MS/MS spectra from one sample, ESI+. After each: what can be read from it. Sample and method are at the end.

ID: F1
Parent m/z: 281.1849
- 248.988 9
- 222.088 18
- 221.077 15
- 207.063 42
- 189.056 12
- 169.095 8
- 164.047 17 (C9H8O3+•)
- 161.057 21
- 156.139 100 (C9H18NO+)
- 153.064 9
- 151.027 7
- 137.061 9
- 100.075 8 (C5H10NO+)
- 70.067 9
Result: Likely formula C15H24N2O3 ([M+H]+, ion C15H25N2O3+). It comes off at 897 s.

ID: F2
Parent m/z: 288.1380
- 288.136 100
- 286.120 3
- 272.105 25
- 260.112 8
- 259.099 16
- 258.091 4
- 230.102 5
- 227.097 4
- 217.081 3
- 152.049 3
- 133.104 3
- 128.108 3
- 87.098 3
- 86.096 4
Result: Ion formula probably C20H18NO+. It comes off at 897 s.

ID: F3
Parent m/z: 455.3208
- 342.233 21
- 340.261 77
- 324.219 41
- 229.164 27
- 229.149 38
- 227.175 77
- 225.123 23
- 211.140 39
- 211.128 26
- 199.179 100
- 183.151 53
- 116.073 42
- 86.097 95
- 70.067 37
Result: Low-mass fragments fit 86.097 C5H12N+. It comes off at 897 s.

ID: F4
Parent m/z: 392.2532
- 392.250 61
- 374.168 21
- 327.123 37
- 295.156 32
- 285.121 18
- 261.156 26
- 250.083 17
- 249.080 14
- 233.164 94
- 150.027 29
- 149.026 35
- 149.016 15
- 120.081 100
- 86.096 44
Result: Ranked ion formulas (unconfirmed): C21H34N3O4+ 0.11. Low-mass fragments fit 120.081 C8H10N+, 86.096 C5H12N+. It comes off at 899 s.

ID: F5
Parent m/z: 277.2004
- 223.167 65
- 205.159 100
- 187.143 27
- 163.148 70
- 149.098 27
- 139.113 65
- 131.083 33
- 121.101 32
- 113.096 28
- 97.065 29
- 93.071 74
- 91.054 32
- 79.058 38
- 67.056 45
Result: Low-mass fragments fit 121.101 C9H13+. It comes off at 901 s.

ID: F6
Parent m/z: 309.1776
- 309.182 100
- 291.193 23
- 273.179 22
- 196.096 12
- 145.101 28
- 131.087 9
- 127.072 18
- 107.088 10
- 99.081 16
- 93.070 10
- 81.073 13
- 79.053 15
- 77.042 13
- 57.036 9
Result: Ion formula probably C16H25N2O4+. The call may need more than this one scan. It comes off at 901 s.

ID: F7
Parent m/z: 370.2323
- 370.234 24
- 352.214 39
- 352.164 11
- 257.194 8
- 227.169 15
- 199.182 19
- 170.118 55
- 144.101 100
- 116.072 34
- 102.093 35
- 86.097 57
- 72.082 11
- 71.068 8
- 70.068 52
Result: Low-mass fragments fit 116.072 C5H10NO2+, 86.097 C5H12N+. It comes off at 902 s.

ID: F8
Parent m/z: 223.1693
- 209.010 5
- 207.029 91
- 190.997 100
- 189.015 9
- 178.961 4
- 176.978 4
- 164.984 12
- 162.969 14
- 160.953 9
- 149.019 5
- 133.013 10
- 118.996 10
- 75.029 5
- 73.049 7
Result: Ion formula probably C14H23O2+. The call may need more than this one scan. Much of the strong signal is not assigned to this ion. It comes off at 902 s.

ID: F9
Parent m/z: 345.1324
- 327.112 24
- 285.113 100 (C17H17O4+)
- 270.087 21
- 267.100 30 (C17H15O3+)
- 253.086 71 (C16H13O3+)
- 238.061 26
- 225.091 41 (C15H13O2+)
- 221.060 32
- 210.070 40
- 193.066 21 (C14H9O+)
- 181.066 29 (C13H9O+)
- 165.071 33 (C13H9+)
- 161.057 21
- 153.068 19
Result: Likely formula C19H20O6 ([M+H]+, ion C19H21O6+). It comes off at 902 s.

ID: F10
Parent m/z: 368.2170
- 350.206 10 (C18H28N3O4+)
- 350.182 5
- 295.148 11
- 279.109 4
- 276.174 11 (C17H24O3+•)
- 257.183 6
- 209.088 49
- 181.096 100 (C9H13N2O2+)
- 164.062 9
- 160.133 57 (C8H18NO2+)
- 86.097 44 (C5H12N+)
- 84.046 27
- 70.067 94
- 69.072 9
Result: Likely formula C18H29N3O5 ([M+H]+, ion C18H30N3O5+). It comes off at 903 s.

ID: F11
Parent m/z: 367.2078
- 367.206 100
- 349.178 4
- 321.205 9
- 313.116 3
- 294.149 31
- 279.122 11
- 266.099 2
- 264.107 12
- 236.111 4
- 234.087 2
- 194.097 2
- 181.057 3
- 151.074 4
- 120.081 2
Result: Precursor loses CH2O2 to 321.205. Low-mass fragments fit 120.081 C8H10N+. It comes off at 904 s.

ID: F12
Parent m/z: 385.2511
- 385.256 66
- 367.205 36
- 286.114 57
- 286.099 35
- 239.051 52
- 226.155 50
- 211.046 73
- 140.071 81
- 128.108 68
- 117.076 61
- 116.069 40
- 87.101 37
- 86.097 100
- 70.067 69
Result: Low-mass fragments fit 128.108 C7H14NO+, 86.097 C5H12N+. It comes off at 904 s.

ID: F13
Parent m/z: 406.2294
- 406.233 100 (precursor)
- 388.203 3
- 388.162 1
- 370.145 1
- 309.176 19
- 293.148 23
- 275.141 2
- 263.175 10 (C15H23N2O2+)
- 196.095 4 (C8H15NNaO3+)
- 196.082 2
- 194.113 2 (C6H16N3O4+)
- 180.062 6 (C4H10N3O5+)
- 138.056 2 (C7H8NO2+)
- 120.079 2 (C6H11NNa+)
Result: Likely formula C19H33N3O5 ([M+Na]+, ion C19H33N3NaO5+). This scan alone may not settle the call. It comes off at 904 s.

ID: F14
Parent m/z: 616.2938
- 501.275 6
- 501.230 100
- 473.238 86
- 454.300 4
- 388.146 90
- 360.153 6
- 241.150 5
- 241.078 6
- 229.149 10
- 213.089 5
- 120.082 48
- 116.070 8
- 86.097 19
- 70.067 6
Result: Low-mass fragments fit 120.082 C8H10N+, 116.070 C5H10NO2+, 86.097 C5H12N+. It comes off at 904 s.

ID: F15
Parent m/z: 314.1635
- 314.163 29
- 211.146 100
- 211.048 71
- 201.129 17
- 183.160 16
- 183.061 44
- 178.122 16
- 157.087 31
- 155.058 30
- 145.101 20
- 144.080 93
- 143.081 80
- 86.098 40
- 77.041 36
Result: Low-mass fragments fit 145.101 C11H13+. It comes off at 906 s.

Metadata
Source given for the study: vinegar
MS platform: Agilent 5977B,  TripleTOF5600
This injection: material: commercial vinegar
Data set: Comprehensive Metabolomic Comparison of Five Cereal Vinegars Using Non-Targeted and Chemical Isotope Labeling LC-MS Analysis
